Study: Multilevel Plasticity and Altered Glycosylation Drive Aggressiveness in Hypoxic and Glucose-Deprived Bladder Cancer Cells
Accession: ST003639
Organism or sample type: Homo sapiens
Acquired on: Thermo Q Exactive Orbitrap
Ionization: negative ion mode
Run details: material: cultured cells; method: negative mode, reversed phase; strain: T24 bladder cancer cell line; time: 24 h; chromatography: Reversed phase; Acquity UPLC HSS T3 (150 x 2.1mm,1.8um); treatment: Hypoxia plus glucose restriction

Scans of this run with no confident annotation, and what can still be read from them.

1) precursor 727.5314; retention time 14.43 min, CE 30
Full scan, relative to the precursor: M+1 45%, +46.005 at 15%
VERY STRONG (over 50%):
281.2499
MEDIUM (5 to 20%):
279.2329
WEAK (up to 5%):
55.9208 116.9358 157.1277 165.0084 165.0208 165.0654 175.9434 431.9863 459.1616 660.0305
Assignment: Probably PA 38:2, C41H77O8P, as [M-H]-. A better scan would help confirm this.
Assigned peaks: 281.2499 C18H33O2- | 279.2329 C18H31O2-

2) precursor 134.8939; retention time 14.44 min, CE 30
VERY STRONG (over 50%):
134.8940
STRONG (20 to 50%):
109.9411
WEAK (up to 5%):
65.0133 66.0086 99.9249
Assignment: Reads as inorganic or metal-containing ion.

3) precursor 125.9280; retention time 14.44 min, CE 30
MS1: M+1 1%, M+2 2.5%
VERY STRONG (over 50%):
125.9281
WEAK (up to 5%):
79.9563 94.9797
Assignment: Reads as inorganic or metal-containing ion. A better scan would help confirm this.
